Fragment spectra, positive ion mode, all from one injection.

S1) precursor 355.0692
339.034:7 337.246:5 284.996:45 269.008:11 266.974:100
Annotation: Likely inorganic or metal-containing ion. A better scan would help confirm this. Eluted at 13.6 min.

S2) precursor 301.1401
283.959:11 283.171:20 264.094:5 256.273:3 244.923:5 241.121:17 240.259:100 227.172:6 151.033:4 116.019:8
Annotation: Ion formula probably C16H22NaO4+. Some main peaks are unassigned, so the spectrum may be mixed. Eluted at 13.6 min.

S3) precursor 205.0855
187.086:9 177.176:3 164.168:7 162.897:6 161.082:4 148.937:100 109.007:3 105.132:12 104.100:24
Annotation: Composition C12H13O3+; not identified further. May be an in-source fragment. Some main peaks are unassigned, so the spectrum may be mixed. Eluted at 13.6 min.

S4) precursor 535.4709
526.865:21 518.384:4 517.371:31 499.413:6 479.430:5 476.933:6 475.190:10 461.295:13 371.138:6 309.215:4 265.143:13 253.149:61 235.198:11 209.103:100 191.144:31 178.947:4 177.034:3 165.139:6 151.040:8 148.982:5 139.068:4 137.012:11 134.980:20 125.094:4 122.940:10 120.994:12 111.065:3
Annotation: Composition C34H63O4+; not identified further. A better scan would help confirm this. Some main peaks are unassigned, so the spectrum may be mixed. Eluted at 13.7 min.

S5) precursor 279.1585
239.922:5 229.924:12 149.023:100[C8H5O3+]
Annotation: C16H23O4+; most likely C16H22O4 as [M+H]+. No structure assigned. Likely class: Benzene and substituted derivatives. Eluted at 13.7 min.
Ranked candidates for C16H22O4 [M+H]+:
Dibutyl phthalate, CCCCOC(=O)c1ccccc1C(=O)OCCCC (30%)
Diisobutyl phthalate, CC(C)COC(=O)c1ccccc1C(=O)OCC(C)C (8%)
MEHP, CCCCC(CC)COC(=O)c1ccccc1C(=O)O (5%)
Octyl hydrogen phthalate, CCCCCCCCOC(=O)c1ccccc1C(=O)O (5%)
something else (52%)

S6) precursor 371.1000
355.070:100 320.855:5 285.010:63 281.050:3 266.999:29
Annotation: Likely siloxane background ion. Eluted at 13.7 min.

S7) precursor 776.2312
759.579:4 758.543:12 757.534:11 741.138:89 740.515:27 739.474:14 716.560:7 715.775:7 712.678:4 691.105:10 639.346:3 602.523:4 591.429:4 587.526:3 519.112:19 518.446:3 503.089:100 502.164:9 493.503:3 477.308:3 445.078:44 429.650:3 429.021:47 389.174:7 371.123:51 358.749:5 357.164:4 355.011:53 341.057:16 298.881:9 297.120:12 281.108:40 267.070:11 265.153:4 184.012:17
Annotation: Likely siloxane background ion. A better scan would help confirm this. Eluted at 13.8 min.

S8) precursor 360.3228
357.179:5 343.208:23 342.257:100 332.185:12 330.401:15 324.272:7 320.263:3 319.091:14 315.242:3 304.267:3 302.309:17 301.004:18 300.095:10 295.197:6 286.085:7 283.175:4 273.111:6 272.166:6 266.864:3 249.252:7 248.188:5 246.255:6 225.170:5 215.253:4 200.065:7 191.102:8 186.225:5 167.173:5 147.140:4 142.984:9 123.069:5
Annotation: Ion formula probably C22H43NNaO+. Another ion of the same compound would help confirm this. Some main peaks are unassigned, so the spectrum may be mixed. Eluted at 13.8 min.

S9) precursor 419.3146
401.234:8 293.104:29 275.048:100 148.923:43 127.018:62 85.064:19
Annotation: Composition C26H43O4+; not identified further. A better scan would help confirm this. Some main peaks are unassigned, so the spectrum may be mixed. Eluted at 13.9 min.

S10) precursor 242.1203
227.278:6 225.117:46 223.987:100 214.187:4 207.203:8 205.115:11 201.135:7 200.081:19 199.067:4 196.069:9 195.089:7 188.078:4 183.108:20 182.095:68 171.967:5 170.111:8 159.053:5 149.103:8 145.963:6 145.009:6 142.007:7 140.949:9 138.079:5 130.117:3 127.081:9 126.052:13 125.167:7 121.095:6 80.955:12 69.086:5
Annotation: Ion formula probably C12H20NO2S+. A better scan would help confirm this. Some main peaks are unassigned, so the spectrum may be mixed. Eluted at 13.9 min.

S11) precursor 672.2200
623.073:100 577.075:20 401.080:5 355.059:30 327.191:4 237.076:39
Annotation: Likely siloxane background ion. A better scan would help confirm this. Eluted at 13.9 min.

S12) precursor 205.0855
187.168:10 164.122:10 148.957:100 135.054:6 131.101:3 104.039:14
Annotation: Composition C12H13O3+; not identified further. A better scan would help confirm this. Some main peaks are unassigned, so the spectrum may be mixed. Eluted at 14.0 min.

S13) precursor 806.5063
806.509:19[precursor] 588.320:100[C36H43N3NaO3+] 370.163:55[C19H25NNaO5+] 241.129:9
Annotation: C48H69N3NaO6+; most likely C48H69N3O6 as [M+Na]+. No structure assigned. Likely class: Benzene and substituted derivatives. A better scan would help confirm this. Eluted at 14.0 min.
Ranked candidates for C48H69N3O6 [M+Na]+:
Irganox 3114, CC(C)(C)c1cc(Cn2c(=O)n(Cc3cc(C(C)(C)C)c(O)c(C(C)(C)C)c3)c(=O)n(Cc3cc(C(C)(C)C)c(O)c(C(C)(C)C)c3)c2=O)cc(C(C)(C)C)c1O (30%)
something else (70%)

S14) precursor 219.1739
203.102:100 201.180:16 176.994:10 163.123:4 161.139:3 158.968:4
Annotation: Ion formula probably C15H23O+. A better scan would help confirm this. Some main peaks are unassigned, so the spectrum may be mixed. Eluted at 14.1 min.

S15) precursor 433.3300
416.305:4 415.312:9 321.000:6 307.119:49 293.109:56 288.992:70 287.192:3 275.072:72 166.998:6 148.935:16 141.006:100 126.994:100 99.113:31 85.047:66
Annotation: Ion formula probably C27H45O4+. A better scan would help confirm this. Some main peaks are unassigned, so the spectrum may be mixed. Eluted at 14.1 min.

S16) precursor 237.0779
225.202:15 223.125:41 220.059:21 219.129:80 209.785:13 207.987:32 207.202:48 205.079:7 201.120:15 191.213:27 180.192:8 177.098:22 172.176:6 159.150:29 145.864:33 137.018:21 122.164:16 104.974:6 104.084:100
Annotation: Ion formula probably C12H14ClN2O+. A better scan would help confirm this. Some main peaks are unassigned, so the spectrum may be mixed. Eluted at 14.2 min.

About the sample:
Acquired on: LTQ Velos ETD
Study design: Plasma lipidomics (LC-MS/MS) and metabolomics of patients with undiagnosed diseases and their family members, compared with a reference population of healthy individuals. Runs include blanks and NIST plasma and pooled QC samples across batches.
Method: LC-MS/MS lipidomics, positive mode
Run type: pooled QC
Data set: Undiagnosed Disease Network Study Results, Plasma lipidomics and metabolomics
